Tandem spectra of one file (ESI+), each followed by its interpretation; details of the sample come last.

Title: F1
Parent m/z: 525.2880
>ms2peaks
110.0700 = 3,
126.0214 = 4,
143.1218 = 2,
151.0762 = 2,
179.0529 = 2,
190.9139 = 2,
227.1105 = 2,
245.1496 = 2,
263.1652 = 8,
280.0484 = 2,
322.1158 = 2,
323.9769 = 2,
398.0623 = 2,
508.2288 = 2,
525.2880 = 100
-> Best ion formula, uncertain: C22H46NaO12+. Another ion of the same compound would help confirm this. tR 186 s.

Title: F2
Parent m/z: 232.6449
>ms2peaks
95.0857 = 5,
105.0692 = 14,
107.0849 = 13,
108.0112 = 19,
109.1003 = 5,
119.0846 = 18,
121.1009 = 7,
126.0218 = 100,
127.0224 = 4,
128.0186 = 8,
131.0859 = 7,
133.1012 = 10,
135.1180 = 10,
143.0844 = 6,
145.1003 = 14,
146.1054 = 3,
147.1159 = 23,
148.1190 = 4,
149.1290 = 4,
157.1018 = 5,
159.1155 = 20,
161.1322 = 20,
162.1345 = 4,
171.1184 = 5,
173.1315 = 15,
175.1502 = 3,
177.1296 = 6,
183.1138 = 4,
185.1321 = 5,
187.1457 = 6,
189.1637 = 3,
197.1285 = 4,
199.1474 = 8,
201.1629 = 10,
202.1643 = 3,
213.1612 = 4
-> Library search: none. No confident formula. tR 262 s.

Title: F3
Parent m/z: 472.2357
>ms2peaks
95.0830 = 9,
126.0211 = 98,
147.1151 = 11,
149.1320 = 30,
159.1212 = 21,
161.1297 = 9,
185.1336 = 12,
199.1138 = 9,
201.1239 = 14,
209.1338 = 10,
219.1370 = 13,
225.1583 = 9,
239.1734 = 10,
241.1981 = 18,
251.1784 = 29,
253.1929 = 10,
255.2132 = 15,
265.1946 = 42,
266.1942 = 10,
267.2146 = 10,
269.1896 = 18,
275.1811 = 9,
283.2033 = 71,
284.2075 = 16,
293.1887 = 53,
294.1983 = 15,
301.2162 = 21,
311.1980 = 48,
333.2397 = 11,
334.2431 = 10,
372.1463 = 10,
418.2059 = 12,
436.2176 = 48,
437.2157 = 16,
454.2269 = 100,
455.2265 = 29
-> Best ion formula, uncertain: C23H38NO7S+. tR 231 s.

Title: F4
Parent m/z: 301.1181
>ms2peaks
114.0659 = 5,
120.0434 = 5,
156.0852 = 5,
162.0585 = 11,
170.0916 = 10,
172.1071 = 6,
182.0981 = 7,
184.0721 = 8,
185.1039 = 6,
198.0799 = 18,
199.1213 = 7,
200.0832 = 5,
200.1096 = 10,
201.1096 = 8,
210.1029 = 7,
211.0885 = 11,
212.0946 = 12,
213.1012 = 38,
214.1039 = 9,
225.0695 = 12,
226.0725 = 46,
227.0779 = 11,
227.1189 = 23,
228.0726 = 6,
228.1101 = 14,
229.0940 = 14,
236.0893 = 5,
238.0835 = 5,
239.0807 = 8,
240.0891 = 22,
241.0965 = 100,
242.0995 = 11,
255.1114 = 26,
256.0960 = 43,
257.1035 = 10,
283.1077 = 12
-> Main product ions: 256.0960 C15H14NO3+, 255.1114 C15H15N2O2+, 241.0965 C14H13N2O2+, 213.1012 C13H13N2O+. Ion C16H17N2O4+, likely [M+H]+ of C16H16N2O4; structure open. tR 198 s.

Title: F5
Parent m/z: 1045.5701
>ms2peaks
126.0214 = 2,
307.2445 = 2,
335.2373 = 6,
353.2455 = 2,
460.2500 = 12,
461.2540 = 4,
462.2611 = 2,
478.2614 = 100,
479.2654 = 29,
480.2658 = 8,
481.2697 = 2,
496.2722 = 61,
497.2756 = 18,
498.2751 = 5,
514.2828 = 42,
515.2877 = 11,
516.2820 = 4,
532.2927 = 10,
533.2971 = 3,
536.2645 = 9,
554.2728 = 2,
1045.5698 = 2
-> Best ion formula, uncertain: C52H89N2O15S2+. Another ion of the same compound would help confirm this. tR 235 s.

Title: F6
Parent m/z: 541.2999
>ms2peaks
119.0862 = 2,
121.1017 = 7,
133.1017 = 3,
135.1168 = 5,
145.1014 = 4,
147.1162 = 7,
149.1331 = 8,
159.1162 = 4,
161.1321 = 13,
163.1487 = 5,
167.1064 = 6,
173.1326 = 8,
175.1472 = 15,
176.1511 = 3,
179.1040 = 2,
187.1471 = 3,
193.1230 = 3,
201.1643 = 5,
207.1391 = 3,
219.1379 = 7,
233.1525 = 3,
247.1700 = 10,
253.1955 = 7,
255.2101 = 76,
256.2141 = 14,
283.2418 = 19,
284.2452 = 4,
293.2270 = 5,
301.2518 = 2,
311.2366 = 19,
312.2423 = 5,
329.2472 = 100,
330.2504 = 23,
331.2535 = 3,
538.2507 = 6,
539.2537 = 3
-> Main product ions: 329.2472 C22H33O2+, 311.2366 C22H31O+, 283.2418 C21H31+, 255.2101 C19H27+. Ion C28H45O10+, likely [M+H]+ of C28H44O10; structure open. Likely class: Steroids and steroid derivatives. tR 267 s.

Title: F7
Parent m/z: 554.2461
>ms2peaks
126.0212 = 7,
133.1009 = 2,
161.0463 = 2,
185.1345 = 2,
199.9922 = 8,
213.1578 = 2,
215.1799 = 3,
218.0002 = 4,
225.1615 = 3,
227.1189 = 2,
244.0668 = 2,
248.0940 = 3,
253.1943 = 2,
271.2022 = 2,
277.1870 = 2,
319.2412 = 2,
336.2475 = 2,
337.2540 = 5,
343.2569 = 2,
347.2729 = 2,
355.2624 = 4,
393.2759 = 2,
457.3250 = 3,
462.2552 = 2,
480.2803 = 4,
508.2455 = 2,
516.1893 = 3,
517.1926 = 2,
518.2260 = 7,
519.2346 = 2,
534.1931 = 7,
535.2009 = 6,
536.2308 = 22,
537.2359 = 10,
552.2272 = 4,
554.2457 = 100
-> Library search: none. No confident formula. Mass differences fit 2 H2O to 518.2260. By mass alone: 133.1009 C10H13+. tR 252 s.

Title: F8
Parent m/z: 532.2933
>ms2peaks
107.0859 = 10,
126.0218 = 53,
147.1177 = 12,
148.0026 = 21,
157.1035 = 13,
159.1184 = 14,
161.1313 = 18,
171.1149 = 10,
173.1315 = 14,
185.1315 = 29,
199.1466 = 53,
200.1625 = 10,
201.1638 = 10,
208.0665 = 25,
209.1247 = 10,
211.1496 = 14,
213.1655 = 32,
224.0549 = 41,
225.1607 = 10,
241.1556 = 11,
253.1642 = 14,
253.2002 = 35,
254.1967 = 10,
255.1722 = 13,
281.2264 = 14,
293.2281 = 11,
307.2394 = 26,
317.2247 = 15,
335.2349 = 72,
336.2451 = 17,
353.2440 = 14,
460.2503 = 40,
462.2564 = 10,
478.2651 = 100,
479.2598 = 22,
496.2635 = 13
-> Best ion formula, uncertain: C26H46NO8S+. Another ion of the same compound would help confirm this. tR 211 s.

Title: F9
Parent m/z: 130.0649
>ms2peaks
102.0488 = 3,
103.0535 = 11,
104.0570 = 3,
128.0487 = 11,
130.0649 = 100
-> Composition C9H8N+; not identified further. tR 36 s.

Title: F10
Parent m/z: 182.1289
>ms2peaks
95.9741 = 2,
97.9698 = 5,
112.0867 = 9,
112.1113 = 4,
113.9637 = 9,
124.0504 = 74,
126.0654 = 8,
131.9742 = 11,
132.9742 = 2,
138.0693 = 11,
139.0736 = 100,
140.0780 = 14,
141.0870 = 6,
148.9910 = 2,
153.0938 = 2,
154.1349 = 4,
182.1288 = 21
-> Best ion formula, uncertain: C9H16N3O+. The call may need more than this one scan. tR 166 s.

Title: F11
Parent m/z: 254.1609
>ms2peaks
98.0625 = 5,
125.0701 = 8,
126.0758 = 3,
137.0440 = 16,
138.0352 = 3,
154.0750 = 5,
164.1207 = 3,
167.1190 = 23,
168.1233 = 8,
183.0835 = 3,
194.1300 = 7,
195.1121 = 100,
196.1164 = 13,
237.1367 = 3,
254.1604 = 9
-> [M+H]+ of C11H19N5O2; a weak lead is Verpacamide A, NC(N)=NCCCC1NC(=O)C2CCCN2C1=O or something close to it. Likely class: Carboxylic acids and derivatives. A better scan would help confirm this. tR 27 s.
Structure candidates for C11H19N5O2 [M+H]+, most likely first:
  Verpacamide A, NC(N)=NCCCC1NC(=O)C2CCCN2C1=O: 55%
  none of these: 45%

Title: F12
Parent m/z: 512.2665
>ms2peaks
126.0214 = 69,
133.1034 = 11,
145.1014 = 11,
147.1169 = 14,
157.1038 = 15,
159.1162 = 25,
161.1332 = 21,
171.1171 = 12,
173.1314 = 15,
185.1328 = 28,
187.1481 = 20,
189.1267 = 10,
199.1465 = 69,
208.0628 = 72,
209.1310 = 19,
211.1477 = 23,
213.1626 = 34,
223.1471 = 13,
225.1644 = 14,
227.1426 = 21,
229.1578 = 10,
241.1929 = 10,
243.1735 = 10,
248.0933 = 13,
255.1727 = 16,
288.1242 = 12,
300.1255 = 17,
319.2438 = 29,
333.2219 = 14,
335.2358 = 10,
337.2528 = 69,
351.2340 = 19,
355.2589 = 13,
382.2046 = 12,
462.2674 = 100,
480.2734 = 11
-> Composition C26H42NO7S+; not identified further. Likely class: Steroids and steroid derivatives. tR 227 s.

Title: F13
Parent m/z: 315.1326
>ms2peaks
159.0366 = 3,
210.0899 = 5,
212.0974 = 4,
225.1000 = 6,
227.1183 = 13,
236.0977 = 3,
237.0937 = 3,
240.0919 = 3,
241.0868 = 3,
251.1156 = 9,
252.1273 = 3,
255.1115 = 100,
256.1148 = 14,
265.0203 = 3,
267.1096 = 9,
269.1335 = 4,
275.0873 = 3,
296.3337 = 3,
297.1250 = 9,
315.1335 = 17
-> Best ion formula, uncertain: C17H19N2O4+. The call may need more than this one scan. tR 156 s.
Structure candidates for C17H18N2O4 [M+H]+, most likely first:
  DMCM, CCc1c(C(=O)OC)ncc2[nH]c3cc(OC)c(OC)cc3c12: 11%
  none of these: 89%

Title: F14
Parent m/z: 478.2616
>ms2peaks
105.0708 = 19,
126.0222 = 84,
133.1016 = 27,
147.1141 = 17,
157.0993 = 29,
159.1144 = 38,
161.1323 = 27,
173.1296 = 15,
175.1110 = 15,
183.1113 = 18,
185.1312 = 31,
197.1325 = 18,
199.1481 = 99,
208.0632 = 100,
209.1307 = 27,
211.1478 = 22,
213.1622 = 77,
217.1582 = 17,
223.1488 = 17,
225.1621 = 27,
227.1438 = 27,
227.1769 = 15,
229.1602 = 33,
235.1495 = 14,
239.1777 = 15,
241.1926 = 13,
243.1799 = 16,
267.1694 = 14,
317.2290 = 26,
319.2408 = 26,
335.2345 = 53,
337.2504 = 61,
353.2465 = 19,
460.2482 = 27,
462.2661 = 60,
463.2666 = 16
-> Fragments: 208.0632 C7H14NO4S+, 199.1481 C15H19+. [M+H-2H2O]+ of C26H43NO7S; a weak lead is CC(CCC(=O)NCCS(=O)(=O)O)C1CCC2C3C(O)CC4CC(=O)CCC4(C)C3CC(O)C12C or something close to it. tR 238 s.

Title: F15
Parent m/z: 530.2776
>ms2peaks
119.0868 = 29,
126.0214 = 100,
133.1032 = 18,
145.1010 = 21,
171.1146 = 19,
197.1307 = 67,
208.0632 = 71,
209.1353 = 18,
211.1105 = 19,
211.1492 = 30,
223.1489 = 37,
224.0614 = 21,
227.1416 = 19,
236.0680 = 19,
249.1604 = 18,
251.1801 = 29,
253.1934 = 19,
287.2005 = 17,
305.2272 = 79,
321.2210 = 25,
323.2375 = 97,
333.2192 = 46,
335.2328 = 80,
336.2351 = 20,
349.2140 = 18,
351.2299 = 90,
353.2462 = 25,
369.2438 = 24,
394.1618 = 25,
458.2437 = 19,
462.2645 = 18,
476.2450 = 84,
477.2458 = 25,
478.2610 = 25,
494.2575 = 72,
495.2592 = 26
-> Ion C26H44NO8S+, likely [M+H]+ of C26H43NO8S; structure open. Likely class: Steroids and steroid derivatives. tR 221 s.

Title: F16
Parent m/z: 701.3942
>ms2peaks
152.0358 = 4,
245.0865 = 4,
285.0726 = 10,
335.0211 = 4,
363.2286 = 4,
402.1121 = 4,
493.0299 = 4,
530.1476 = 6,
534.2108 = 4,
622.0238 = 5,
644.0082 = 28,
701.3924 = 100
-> Best ion formula, uncertain: C30H62NaO16+. Another ion of the same compound would help confirm this. tR 203 s.

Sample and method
Study organism: Chordata
Mass spectrometer: maXis
Sample: animal group: birds; extract: methanol (100%); health: no disease reported; material: feces (bile acid extract); method: C18 reverse phase, ESI positive, maXis Impact HD
Study: TEST Bile Acids
Tags: Bile Acids
